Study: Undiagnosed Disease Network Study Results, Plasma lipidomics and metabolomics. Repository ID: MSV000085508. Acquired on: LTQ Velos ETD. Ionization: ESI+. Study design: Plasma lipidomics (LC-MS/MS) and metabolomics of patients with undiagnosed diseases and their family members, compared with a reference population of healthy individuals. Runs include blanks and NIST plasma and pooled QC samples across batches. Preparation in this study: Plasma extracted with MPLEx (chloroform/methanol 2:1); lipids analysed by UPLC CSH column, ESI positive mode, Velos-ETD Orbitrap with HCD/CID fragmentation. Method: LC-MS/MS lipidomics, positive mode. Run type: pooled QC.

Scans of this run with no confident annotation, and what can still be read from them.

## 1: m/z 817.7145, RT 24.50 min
184.084:100[C8H12N2O3+•] 799.816:11
Call: C47H98N2O6P+; most likely C47H97N2O6P as [M+H]+. No structure assigned. Class: Sphingolipids. A better scan would help confirm this.

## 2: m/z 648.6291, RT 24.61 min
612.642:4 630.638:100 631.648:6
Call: Best ion formula, uncertain: C42H82NO3+. A better scan would help confirm this. Some main peaks are unassigned, so the spectrum may be mixed.

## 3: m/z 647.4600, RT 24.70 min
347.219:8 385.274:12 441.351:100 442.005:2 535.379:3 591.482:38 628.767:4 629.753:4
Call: [M+H]+ of C42H63O3P; best candidate, uncertain: Irgafos 168, CC(C)(C)c1ccc(OP(Oc2ccc(C(C)(C)C)cc2C(C)(C)C)Oc2ccc(C(C)(C)C)cc2C(C)(C)C)c(C(C)(C)C)c1. A better scan would help confirm this.
Structure candidates for C42H63O3P [M+H]+, most likely first: 56% Irgafos 168, CC(C)(C)c1ccc(OP(Oc2ccc(C(C)(C)C)cc2C(C)(C)C)Oc2ccc(C(C)(C)C)cc2C(C)(C)C)c(C(C)(C)C)c1 | 44% none of these

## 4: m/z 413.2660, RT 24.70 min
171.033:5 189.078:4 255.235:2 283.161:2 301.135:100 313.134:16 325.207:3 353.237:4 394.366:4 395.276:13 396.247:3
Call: Best ion formula, uncertain: C24H38NaO4+. Some main peaks are unassigned, so the spectrum may be mixed.

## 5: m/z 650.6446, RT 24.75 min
95.085:3 109.101:2 266.285:21[C18H36N+] 284.295:40[C18H38NO+] 302.306:7[C18H40NO2+] 349.347:2 366.374:3 614.625:7[C42H80NO+ (2 H2O lost)] 632.635:100[C42H82NO2+ (H2O lost)] 650.647:3[precursor]
Call: Tentatively the lipid Cer 42:1;O2 (C42H83NO3, [M+H]+).

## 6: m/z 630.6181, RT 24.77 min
250.253:12[C17H32N+] 262.253:100[C18H32N+] 264.269:7[C18H34N+] 280.264:20[C18H34NO+] 368.389:2 612.609:8[C42H78NO+ (H2O lost)] 630.622:4[precursor]
Call: Tentatively the lipid Cer 42:2;O2 (C42H81NO3, [M+H-H2O]+).

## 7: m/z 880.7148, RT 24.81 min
184.043:100 523.562:3 579.555:5 594.513:5 597.536:23[C37H74O3P+] 598.528:12 599.576:6[C41H75O2+] 600.539:3 607.638:3 819.734:3 820.732:22 821.723:10 861.858:7 862.820:8
Call: Best ion formula, uncertain: C52H99NO7P+.

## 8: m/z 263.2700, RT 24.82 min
104.992:4 132.139:100[C7H18NO+]
Call: Best ion formula, uncertain: C14H35N2O2+.

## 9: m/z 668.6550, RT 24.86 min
252.269:4[C17H34N+] 264.269:34[C18H34N+] 265.253:13[C18H33O+] 282.280:53[C18H36NO+] 283.264:55[C18H35O2+] 300.290:54[C18H38NO2+] 311.295:68[C20H39O2+] 312.298:20 313.301:6 318.301:23[C18H40NO3+] 368.389:16[C24H50NO+] 632.636:21[C42H82NO2+ (2 H2O lost)] 650.646:100[C42H84NO3+ (H2O lost)] 651.653:5
Call: Probably Cer 42:0;O3, C42H85NO4, as [M+H]+.

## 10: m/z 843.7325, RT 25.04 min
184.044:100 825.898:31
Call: Probably SM 44:1;O2, C49H99N2O6P, as [M+H]+. A better scan would help confirm this.

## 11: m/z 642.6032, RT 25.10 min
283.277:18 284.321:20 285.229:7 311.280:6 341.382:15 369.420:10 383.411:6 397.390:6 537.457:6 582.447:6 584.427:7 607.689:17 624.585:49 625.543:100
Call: Best ion formula, uncertain: C39H80NO5+.

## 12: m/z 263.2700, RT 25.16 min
104.992:3 132.138:100[C7H18NO+] 146.154:2
Call: Best ion formula, uncertain: C14H35N2O2+.

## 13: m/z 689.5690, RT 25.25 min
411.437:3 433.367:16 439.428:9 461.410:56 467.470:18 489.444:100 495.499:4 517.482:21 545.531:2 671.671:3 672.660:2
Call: The ion is C41H78NaO6+. A better scan would help confirm this.

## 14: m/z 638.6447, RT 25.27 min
266.285:16[C18H36N+] 270.280:3 283.264:37[C18H35O2+] 284.295:30[C18H38NO+] 302.306:7[C18H40NO2+] 311.295:37[C20H39O2+] 354.374:16[C23H48NO+] 602.625:7[C41H80NO+ (2 H2O lost)] 620.635:100[C41H82NO2+ (H2O lost)]
Call: Probably Cer 41:0;O2, C41H83NO3, as [M+H]+.

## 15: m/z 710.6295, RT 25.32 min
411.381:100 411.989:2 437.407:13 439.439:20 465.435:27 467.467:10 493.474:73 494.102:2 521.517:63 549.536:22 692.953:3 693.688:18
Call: The ion is C43H84NO6+. A better scan would help confirm this.

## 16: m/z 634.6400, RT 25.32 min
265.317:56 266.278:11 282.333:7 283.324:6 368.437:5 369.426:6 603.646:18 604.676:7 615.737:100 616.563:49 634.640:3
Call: Best ion formula, uncertain: C42H82NO2+. The selected precursor is its M+2 isotope peak.

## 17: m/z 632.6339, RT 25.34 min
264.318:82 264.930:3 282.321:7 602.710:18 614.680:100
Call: The ion is C42H82NO2+. A better scan would help confirm this. Some main peaks are unassigned, so the spectrum may be mixed.

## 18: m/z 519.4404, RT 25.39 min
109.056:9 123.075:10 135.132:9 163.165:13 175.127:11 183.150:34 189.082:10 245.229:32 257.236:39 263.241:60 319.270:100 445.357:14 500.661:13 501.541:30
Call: Best ion formula, uncertain: C33H59O4+. Some main peaks are unassigned, so the spectrum may be mixed.

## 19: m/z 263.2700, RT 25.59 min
104.992:4 132.138:100[C7H18NO+]
Call: Best ion formula, uncertain: C14H35N2O2+.

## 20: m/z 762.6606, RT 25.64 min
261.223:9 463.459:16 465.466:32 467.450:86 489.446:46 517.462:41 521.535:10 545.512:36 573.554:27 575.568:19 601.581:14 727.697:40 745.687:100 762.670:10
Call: Best ion formula, uncertain: C47H88NO6+. A better scan would help confirm this.

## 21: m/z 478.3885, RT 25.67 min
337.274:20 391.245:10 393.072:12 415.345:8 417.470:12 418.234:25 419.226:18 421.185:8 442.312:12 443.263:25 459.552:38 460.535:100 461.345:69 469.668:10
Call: Best ion formula, uncertain: C29H52NO4+. A better scan would help confirm this. Some main peaks are unassigned, so the spectrum may be mixed.

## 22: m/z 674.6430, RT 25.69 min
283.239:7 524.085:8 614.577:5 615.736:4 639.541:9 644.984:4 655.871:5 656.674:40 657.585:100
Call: Likely inorganic or metal-containing ion.

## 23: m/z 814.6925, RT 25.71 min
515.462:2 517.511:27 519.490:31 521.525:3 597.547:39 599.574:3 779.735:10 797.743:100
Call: Best ion formula, uncertain: C51H92NO6+. A better scan would help confirm this. Some main peaks are unassigned, so the spectrum may be mixed.

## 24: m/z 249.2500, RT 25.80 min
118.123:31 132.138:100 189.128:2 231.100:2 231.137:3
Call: Not annotated.

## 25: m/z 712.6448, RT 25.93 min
439.475:55 467.496:55 495.513:100[C33H67O2+] 523.562:10 694.792:2
Call: Best ion formula, uncertain: C43H86NO6+. A better scan would help confirm this.

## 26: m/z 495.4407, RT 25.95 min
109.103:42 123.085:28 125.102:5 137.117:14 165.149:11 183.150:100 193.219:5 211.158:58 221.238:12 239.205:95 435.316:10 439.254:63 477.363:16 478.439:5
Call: The ion is C31H59O4+. A better scan would help confirm this. Some main peaks are unassigned, so the spectrum may be mixed.

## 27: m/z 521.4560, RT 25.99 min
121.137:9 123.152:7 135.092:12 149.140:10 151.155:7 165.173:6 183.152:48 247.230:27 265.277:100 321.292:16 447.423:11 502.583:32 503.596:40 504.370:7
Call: The ion is C33H61O4+. A better scan would help confirm this. Some main peaks are unassigned, so the spectrum may be mixed.

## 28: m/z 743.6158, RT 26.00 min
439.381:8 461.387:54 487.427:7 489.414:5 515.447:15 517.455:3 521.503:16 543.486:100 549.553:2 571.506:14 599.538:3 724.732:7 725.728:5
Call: Best ion formula, uncertain: C45H84NaO6+. A better scan would help confirm this.

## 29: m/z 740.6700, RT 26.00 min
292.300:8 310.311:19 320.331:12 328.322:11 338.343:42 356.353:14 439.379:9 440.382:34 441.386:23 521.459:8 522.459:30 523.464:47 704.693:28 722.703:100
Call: Precursor loses HCl to 704.693.
